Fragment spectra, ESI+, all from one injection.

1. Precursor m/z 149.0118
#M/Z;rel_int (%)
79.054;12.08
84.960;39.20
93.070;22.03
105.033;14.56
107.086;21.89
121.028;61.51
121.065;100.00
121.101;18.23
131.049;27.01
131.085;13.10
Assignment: No confident formula. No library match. RT = 622 s

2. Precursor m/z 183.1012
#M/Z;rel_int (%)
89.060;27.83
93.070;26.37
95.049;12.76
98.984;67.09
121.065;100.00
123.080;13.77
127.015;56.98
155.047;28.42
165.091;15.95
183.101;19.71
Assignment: Likely formula C10H14O3 ([M+H]+, ion C10H15O3+). (p = 0.83). RT = 613 s.
Peaks: 89.060 = C4H9O2+ (C6H6O lost); 93.070 = C7H9+ (C3H6O3 lost); 95.049 = C6H7O+ (C4H8O2 lost); 121.065 = C8H9O+ (C2H6O2 lost); 123.080 = C8H11O+ (C2H4O2 lost); 165.091 = C10H13O2+ (H2O lost); 183.101 = C10H15O3+ precursor
Candidates for C10H14O3 [M+H]+, with the chance of each: 2-(2-phenoxyethoxy)ethanol, OCCOCCOc1ccccc1, p=0.22; not listed, p=0.78

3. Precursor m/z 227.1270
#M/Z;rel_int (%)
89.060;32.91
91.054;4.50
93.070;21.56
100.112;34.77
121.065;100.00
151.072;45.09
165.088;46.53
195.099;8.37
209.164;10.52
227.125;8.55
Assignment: Likely formula C12H18O4 ([M+H]+, ion C12H19O4+). (p = 0.78). RT = 624 s.
Peaks: 89.060 = C4H9O2+ (C8H10O2 lost); 91.054 = C7H7+ (C5H12O4 lost); 93.070 = C7H9+ (C5H10O4 lost); 121.065 = C8H9O+ (C4H10O3 lost); 227.125 = C12H19O4+ precursor
Candidates for C12H18O4 [M+H]+, with the chance of each: 2-[2-(2-phenoxyethoxy)ethoxy]ethanol, OCCOCCOCCOc1ccccc1, p=0.13; not listed, p=0.87

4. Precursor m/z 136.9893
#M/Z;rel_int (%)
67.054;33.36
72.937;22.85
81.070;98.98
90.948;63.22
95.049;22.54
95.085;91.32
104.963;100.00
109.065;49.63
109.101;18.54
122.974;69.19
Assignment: Likely iron adduct ion: FeC2H9O3+. (p = 0.97). RT = 617 s

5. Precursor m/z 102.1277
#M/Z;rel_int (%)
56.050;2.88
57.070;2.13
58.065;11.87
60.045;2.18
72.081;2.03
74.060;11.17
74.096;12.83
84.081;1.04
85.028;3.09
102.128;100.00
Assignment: [M+H]+ of C6H15N; best candidate, uncertain: Triethylamine, CCN(CC)CC. Class: Organonitrogen compounds. (p = 0.56). RT = 626 s.
Peaks: 57.070 = C4H9+ (C2H7N lost); 58.065 = C3H8N+ (C3H8 lost); 72.081 = C4H10N+ (C2H6 lost); 74.096 = C4H12N+ (C2H4 lost); 102.128 = C6H16N+ precursor
Candidates for C6H15N [M+H]+, with the chance of each: Triethylamine, CCN(CC)CC, p=0.56; not listed, p=0.44

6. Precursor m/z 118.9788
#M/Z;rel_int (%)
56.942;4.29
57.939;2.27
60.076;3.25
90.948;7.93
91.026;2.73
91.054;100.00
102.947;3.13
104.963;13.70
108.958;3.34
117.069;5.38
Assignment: No confident formula. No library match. RT = 621 s

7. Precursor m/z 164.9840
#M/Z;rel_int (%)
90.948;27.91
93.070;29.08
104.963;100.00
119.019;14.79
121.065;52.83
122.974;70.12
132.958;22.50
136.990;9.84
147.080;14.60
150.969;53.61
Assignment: Likely iron adduct ion: FeC3H9O4+. (p = 0.97). RT = 629 s

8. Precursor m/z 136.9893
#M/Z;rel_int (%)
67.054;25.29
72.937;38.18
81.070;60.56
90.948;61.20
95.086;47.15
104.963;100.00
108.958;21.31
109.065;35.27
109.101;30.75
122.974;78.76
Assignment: Likely iron adduct ion: FeC2H9O3+. (p = 0.97). RT = 628 s

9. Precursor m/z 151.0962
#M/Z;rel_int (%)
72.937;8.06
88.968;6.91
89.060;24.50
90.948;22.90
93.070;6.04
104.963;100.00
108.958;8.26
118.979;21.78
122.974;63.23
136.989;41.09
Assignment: Likely formula C6H14O4 ([M+H]+, ion C6H15O4+). Some main peaks are unassigned, so the spectrum may be mixed. RT = 620 s

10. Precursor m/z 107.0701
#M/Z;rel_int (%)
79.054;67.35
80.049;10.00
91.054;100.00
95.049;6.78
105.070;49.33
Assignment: No confident formula. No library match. RT = 624 s

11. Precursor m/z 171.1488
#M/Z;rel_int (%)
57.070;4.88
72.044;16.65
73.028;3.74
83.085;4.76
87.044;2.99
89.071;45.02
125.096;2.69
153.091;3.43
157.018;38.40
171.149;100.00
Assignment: [M+H]+ of C9H18N2O; a weak lead is 3-Cyclohexyl-1,1-dimethylurea, CN(C)C(=O)NC1CCCCC1 or something close to it. (p = 0.57). RT = 615 s.
Peaks: 57.070 = C4H9+ (C5H10N2O lost); 72.044 = C3H6NO+ (C6H13N lost); 83.085 = C6H11+ (C3H8N2O lost); 89.071 = C3H9N2O+ (C6H10 lost); 125.096 = C8H13O+ (CH6N2 lost); 171.149 = C9H19N2O+ precursor
Candidates for C9H18N2O [M+H]+, with the chance of each: 3-Cyclohexyl-1,1-dimethylurea, CN(C)C(=O)NC1CCCCC1, p=0.29; not listed, p=0.71

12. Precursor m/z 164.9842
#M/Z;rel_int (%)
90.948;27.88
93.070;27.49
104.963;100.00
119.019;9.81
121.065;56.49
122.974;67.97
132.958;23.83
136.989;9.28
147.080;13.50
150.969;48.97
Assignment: Likely iron adduct ion: FeC3H9O4+. (p = 0.97). RT = 618 s

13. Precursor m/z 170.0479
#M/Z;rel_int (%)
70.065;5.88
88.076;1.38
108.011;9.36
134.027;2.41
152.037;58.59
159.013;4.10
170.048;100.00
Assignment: [M+H]+ of C4H11NO4S; best candidate, uncertain: 2-(2-hydroxyethylamino)ethanesulfonic acid, O=S(=O)(O)CCNCCO. (p = 0.58). RT = 622 s.
Peaks: 70.065 = C4H8N+ (H4O4S lost); 108.011 = C2H6NO2S+ (C2H6O2 lost); 134.027 = C4H8NO2S+ (2 H2O lost); 152.037 = C4H10NO3S+ (H2O lost); 170.048 = C4H12NO4S+ precursor
Candidates for C4H11NO4S [M+H]+, with the chance of each: 2-(2-hydroxyethylamino)ethanesulfonic acid, O=S(=O)(O)CCNCCO, p=0.58; not listed, p=0.42

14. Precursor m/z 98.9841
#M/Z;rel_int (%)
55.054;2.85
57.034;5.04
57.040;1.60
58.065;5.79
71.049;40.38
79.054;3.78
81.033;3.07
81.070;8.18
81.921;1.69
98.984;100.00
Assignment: No confident formula. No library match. RT = 628 s

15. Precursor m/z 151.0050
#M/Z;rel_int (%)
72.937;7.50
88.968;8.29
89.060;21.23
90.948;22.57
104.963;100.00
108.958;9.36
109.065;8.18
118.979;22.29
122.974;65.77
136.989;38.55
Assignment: Reads as inorganic or metal-containing ion. (p = 0.80). RT = 614 s

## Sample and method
MS platform: Q Exactive HF
Extract: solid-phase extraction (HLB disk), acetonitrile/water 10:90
Material: river surface water
Setting: river, Luxembourg monitoring
Method: LC-HRMS Q Exactive HF, positive mode
Dataset: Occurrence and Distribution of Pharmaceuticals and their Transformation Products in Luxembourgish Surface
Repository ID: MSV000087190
